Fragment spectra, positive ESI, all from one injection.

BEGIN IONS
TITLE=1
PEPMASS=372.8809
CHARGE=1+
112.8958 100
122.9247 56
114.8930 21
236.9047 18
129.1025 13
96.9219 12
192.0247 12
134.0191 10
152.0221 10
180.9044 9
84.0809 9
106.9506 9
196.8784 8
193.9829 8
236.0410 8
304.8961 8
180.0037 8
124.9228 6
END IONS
Likely inorganic or metal-containing ion. Observed at 0.2 min.

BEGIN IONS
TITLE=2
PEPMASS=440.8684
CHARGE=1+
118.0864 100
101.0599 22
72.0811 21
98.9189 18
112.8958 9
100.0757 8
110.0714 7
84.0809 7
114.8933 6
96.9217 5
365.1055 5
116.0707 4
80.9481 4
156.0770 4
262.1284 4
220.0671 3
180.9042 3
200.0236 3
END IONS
Low-mass fragments fit 118.0864 C5H12NO2+, 110.0714 C5H8N3+, 101.0599 C5H9O2+, 100.0757 C5H10NO+, 84.0809 C5H10N+, 72.0811 C4H10N+. Observed at 0.2 min.

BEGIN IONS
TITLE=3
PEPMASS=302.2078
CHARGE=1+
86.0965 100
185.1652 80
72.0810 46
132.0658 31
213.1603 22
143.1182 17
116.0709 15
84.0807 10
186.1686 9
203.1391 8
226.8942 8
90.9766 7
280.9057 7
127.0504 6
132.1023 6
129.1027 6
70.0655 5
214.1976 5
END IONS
[M+H]+ of C14H27N3O4; a weak lead is Ile-Val-Ala, CCC(C)C(N)C(=O)NC(C(=O)NC(C)C(=O)O)C(C)C or something close to it. Observed at 0.7 min.
Peak assignments: 70.0655 C4H8N+; 72.0810 C4H10N+; 84.0807 C5H10N+; 86.0965 C5H12N+; 116.0709 C5H10NO2+; 127.0504 C5H7N2O2+; 129.1027 C6H13N2O+; 132.0658 C5H10NO3+; 132.1023 C6H14NO2+; 143.1182 C7H15N2O+; 185.1652 C10H21N2O+; 203.1391 C9H19N2O3+ (loss of C5H9NO); 213.1603 C11H21N2O2+ (loss of C3H7NO2)
Ranked candidates for C14H27N3O4 [M+H]+: Ile-Val-Ala, CCC(C)C(N)C(=O)NC(C(=O)NC(C)C(=O)O)C(C)C (12%); Val-Ile-Ala, CCC(C)C(NC(=O)C(N)C(C)C)C(=O)NC(C)C(=O)O (4%); Leu-Val-Ala, CC(C)CC(N)C(=O)NC(C(=O)NC(C)C(=O)O)C(C)C (3%); not listed (81%)

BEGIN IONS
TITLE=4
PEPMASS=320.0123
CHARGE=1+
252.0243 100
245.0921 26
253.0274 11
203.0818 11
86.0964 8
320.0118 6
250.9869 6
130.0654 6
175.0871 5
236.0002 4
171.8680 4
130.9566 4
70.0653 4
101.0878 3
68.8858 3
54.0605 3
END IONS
Low-mass fragments fit 86.0964 C5H12N+. Observed at 2.0 min.

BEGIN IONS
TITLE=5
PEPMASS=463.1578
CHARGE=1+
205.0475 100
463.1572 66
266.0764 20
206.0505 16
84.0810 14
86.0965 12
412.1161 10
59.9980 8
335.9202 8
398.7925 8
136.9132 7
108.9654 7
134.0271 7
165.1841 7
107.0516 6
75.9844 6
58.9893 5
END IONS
Low-mass fragments fit 86.0965 C5H12N+, 84.0810 C5H10N+. Observed at 2.1 min.

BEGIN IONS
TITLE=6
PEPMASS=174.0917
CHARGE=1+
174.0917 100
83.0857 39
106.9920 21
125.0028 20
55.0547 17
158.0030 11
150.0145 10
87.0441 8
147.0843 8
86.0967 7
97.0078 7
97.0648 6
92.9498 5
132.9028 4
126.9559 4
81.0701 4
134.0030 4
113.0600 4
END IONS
Low-mass fragments fit 81.0701 C6H9+, 55.0547 C4H7+. Observed at 2.1 min.

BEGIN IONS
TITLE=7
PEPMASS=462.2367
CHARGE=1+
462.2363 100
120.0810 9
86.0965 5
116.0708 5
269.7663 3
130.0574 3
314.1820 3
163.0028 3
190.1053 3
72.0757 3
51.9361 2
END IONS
Likely formula C25H33N3O4 ([M+Na]+, ion C25H33N3NaO4+). This ion alone may not settle the call. Observed at 2.7 min.
Peak assignments: 86.0965 C5H12N+; 116.0708 C5H10NO2+; 120.0810 C8H10N+; 462.2363 C25H33N3NaO4+ (precursor)

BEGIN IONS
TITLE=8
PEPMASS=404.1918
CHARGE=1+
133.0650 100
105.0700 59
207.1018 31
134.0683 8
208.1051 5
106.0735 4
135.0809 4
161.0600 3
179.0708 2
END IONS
Best ion formula, uncertain: C18H30NO9+. Observed at 2.8 min.
Peak assignments: 105.0700 C8H9+; 133.0650 C9H9O+; 207.1018 C12H15O3+

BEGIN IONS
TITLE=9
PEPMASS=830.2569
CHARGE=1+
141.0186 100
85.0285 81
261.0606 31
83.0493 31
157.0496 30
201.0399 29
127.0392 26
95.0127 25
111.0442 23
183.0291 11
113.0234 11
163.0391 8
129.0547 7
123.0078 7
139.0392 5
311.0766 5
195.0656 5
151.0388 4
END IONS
Likely formula C32H44O24 ([M+NH4]+, ion C32H48NO24+). Observed at 3.0 min.
Peak assignments: 83.0493 C5H7O+; 85.0285 C4H5O2+; 95.0127 C5H3O2+; 111.0442 C6H7O2+; 113.0234 C5H5O3+; 127.0392 C6H7O3+; 129.0547 C6H9O3+; 139.0392 C7H7O3+; 141.0186 C6H5O4+; 151.0388 C8H7O3+; 157.0496 C7H9O4+; 163.0391 C9H7O3+; 183.0291 C8H7O5+; 195.0656 C10H11O4+; 201.0399 C8H9O6+; 261.0606 C10H13O8+; 311.0766 C14H15O8+

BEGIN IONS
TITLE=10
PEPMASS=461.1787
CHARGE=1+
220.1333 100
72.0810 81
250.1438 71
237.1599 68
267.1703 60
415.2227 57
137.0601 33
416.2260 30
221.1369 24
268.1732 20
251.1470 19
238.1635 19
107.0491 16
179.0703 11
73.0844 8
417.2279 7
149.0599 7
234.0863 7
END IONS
Low-mass fragments fit 137.0601 C8H9O2+, 107.0491 C7H7O+, 72.0810 C4H10N+. Observed at 3.1 min.

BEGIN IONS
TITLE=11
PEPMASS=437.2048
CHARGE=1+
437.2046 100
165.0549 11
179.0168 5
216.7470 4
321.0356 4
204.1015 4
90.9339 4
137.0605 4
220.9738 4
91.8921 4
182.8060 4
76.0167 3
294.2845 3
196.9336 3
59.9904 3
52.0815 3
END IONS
Composition C23H30N2NaO5+; not identified further. This ion alone may not settle the call. Observed at 3.1 min.

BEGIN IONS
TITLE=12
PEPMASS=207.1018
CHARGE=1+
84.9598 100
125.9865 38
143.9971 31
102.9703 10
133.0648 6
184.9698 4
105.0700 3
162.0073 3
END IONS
Reads as calcium adduct ion (CaC6H19N2O3+). Observed at 3.1 min.

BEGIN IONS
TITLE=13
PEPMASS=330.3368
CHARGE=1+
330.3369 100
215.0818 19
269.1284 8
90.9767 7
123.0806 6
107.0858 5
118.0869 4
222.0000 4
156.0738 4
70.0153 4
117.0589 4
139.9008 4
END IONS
Best ion formula, uncertain: C20H44NO2+. Observed at 3.3 min.

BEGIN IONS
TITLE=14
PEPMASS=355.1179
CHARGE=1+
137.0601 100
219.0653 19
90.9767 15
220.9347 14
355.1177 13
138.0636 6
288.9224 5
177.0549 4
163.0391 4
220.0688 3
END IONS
Likely formula C20H18O6 ([M+H]+, ion C20H19O6+). This scan alone may not settle the call. Observed at 3.6 min.
Peak assignments: 137.0601 C8H9O2+; 177.0549 C10H9O3+; 219.0653 C12H11O4+; 355.1177 C20H19O6+ (precursor)
Ranked candidates for C20H18O6 [M+H]+: COc1cc(C=CC(=O)CC(=O)C=Cc2ccc(O)c(O)c2)ccc1O (40%); COc1cc(C=CC(=O)CC(=O)C=Cc2c(O)cccc2O)ccc1O (5%); not listed (55%)

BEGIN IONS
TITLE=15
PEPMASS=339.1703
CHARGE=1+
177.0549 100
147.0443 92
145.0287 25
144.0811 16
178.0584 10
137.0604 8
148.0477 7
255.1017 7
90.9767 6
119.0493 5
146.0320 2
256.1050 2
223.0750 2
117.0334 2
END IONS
Likely formula C20H22N2O3 ([M+H]+, ion C20H23N2O3+). Observed at 3.8 min.
Peak assignments: 119.0493 C8H7O+; 137.0604 C8H9O2+; 144.0811 C10H10N+; 145.0287 C9H5O2+; 147.0443 C9H7O2+; 177.0549 C10H9O3+; 255.1017 C16H15O3+ (loss of C4H8N2)

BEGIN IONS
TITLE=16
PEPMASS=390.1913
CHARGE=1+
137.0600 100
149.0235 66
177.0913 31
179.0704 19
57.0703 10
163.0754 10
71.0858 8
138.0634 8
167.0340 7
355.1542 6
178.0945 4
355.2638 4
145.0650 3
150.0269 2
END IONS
[M+NH4]+ of C21H24O6; a weak lead is Tetrahydrocurcumin, COc1cc(CCC(=O)CC(=O)CCc2ccc(O)c(OC)c2)ccc1O or something close to it. Observed at 4.0 min.
Peak assignments: 57.0703 C4H9+; 71.0858 C5H11+; 137.0600 C8H9O2+; 149.0235 C8H5O3+; 163.0754 C10H11O2+; 167.0340 C8H7O4+; 177.0913 C11H13O2+; 179.0704 C10H11O3+; 355.1542 C21H23O5+ (loss of H2O + NH3)
Ranked candidates for C21H24O6 [M+NH4]+: Tetrahydrocurcumin, COc1cc(CCC(=O)CC(=O)CCc2ccc(O)c(OC)c2)ccc1O (47%); COc1ccc(CCC(=O)CC(=O)CCc2ccc(O)c(OC)c2)cc1O (6%); 5-hydroxy-1,7-bis(3-hydroxy-4-methoxyphenyl)hept-4-en-3-one, COc1ccc(CCC(=O)C=C(O)CCc2ccc(OC)c(O)c2)cc1O (6%); not listed (41%)

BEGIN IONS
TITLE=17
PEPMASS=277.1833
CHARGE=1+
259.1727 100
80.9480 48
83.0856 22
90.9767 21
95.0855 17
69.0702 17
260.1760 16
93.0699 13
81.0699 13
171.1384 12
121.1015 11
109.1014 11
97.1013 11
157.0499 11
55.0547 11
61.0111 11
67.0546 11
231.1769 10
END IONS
Likely formula C14H28O3S ([M+H]+, ion C14H29O3S+). Observed at 4.1 min.
Peak assignments: 55.0547 C4H7+; 61.0111 C2H5S+; 67.0546 C5H7+; 69.0702 C5H9+; 81.0699 C6H9+; 83.0856 C6H11+; 93.0699 C7H9+; 95.0855 C7H11+; 97.1013 C7H13+; 109.1014 C8H13+; 121.1015 C9H13+; 171.1384 C10H19O2+; 259.1727 C14H27O2S+ (loss of H2O)

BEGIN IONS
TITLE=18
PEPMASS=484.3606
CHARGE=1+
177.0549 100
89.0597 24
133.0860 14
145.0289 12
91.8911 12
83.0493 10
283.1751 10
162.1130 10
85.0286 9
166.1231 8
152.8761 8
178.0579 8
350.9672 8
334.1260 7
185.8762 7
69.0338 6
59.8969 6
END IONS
Low-mass fragments fit 166.1231 C10H16NO+, 162.1130 C7H16NO3+, 133.0860 C6H13O3+, 89.0597 C4H9O2+, 85.0286 C4H5O2+, 83.0493 C5H7O+, 69.0338 C4H5O+. Often a marker: 89.0597 (polyethylene glycol unit); isomers are possible. Ranked ion formulas (unconfirmed): C25H51NNaO6+ (67% of fragment height). Observed at 4.4 min.

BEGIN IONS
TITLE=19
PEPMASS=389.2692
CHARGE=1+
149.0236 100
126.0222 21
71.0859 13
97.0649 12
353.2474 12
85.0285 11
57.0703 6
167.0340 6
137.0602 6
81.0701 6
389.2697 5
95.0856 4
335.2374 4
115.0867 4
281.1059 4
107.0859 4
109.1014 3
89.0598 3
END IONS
Likely formula C24H36O4 ([M+H]+, ion C24H37O4+). Observed at 4.5 min.
Peak assignments: 57.0703 C4H9+; 71.0859 C5H11+; 81.0701 C6H9+; 85.0285 C4H5O2+; 95.0856 C7H11+; 97.0649 C6H9O+; 137.0602 C8H9O2+; 149.0236 C8H5O3+; 167.0340 C8H7O4+; 335.2374 C24H31O+ (loss of 3 H2O); 353.2474 C24H33O2+ (loss of 2 H2O); 389.2697 C24H37O4+ (precursor)

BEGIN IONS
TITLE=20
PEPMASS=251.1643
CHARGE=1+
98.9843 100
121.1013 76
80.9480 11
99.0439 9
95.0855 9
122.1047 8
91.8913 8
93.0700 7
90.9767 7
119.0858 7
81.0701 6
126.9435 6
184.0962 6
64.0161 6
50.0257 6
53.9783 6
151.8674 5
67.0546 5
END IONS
Low-mass fragments fit 121.1013 C9H13+, 119.0858 C9H11+, 99.0439 C5H7O2+, 95.0855 C7H11+, 93.0700 C7H9+, 81.0701 C6H9+, 67.0546 C5H7+. Observed at 4.6 min.

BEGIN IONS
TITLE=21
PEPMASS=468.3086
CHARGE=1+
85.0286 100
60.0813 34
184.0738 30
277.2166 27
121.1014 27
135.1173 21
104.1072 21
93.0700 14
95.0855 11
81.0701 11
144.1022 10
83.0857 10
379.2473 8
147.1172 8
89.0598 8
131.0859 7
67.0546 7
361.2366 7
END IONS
Best ion formula, uncertain: C22H47NO7P+. Observed at 4.8 min.
Peak assignments: 67.0546 C5H7+; 81.0701 C6H9+; 83.0857 C6H11+; 85.0286 C4H5O2+; 89.0598 C4H9O2+; 93.0700 C7H9+; 95.0855 C7H11+; 121.1014 C9H13+; 131.0859 C10H11+; 135.1173 C10H15+; 147.1172 C11H15+; 184.0738 C5H15NO4P+

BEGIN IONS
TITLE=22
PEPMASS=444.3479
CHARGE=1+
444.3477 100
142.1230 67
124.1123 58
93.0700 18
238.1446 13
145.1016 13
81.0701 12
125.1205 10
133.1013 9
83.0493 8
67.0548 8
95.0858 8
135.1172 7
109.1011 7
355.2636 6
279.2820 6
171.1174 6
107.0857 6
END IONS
Best ion formula, uncertain: C28H46NO3+. Observed at 4.9 min.
Peak assignments: 67.0548 C5H7+; 81.0701 C6H9+; 83.0493 C5H7O+; 93.0700 C7H9+; 95.0858 C7H11+; 107.0857 C8H11+; 109.1011 C8H13+; 124.1123 C8H14N+; 133.1013 C10H13+; 135.1172 C10H15+; 142.1230 C8H16NO+; 145.1016 C11H13+; 171.1174 C13H15+; 238.1446 C13H20NO3+; 355.2636 C24H35O2+ (loss of C4H11NO); 444.3477 C28H46NO3+ (precursor)

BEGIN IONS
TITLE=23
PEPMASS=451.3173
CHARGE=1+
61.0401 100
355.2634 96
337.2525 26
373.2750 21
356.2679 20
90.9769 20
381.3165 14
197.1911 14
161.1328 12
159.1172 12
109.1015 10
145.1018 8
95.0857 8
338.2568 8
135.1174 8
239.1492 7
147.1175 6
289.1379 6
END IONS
Low-mass fragments fit 161.1328 C12H17+, 159.1172 C12H15+, 147.1175 C11H15+, 145.1018 C11H13+, 135.1174 C10H15+, 109.1015 C8H13+, 95.0857 C7H11+. Ranked ion formulas (unconfirmed): C25H43N2O5+ (79% of fragment height). Observed at 5.0 min.

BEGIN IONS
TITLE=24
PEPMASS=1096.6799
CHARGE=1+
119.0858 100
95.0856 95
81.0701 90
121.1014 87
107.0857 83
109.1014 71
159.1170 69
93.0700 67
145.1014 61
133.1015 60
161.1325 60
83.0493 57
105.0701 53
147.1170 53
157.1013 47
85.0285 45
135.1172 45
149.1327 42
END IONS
Low-mass fragments fit 161.1325 C12H17+, 159.1170 C12H15+, 157.1013 C12H13+, 149.1327 C11H17+, 147.1170 C11H15+, 145.1014 C11H13+, 135.1172 C10H15+, 133.1015 C10H13+, 121.1014 C9H13+, 119.0858 C9H11+, 109.1014 C8H13+, 107.0857 C8H11+, 105.0701 C8H9+, 95.0856 C7H11+, 93.0700 C7H9+, 85.0285 C4H5O2+, 83.0493 C5H7O+, 81.0701 C6H9+. Observed at 5.2 min.

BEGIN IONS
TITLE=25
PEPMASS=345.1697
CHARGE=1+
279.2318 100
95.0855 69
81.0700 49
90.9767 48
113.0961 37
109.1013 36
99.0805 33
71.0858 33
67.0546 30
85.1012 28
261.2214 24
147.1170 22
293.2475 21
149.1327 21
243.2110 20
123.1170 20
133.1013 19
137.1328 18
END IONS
Best ion formula, uncertain: C20H25O5+. Observed at 5.5 min.
Peak assignments: 67.0546 C5H7+; 71.0858 C5H11+; 81.0700 C6H9+; 85.1012 C6H13+; 95.0855 C7H11+; 99.0805 C6H11O+; 109.1013 C8H13+; 113.0961 C7H13O+; 123.1170 C9H15+; 133.1013 C10H13+; 137.1328 C10H17+; 147.1170 C11H15+; 149.1327 C11H17+

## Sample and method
Organism or sample type: Homo sapiens
Acquired on: Q Exactive
Preparation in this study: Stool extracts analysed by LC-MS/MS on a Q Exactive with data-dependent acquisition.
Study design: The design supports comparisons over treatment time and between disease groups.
Run details: time: week 2; material: feces; clinical group: ulcerative colitis
Study: Untargeted Metabolomics Samples UCSD
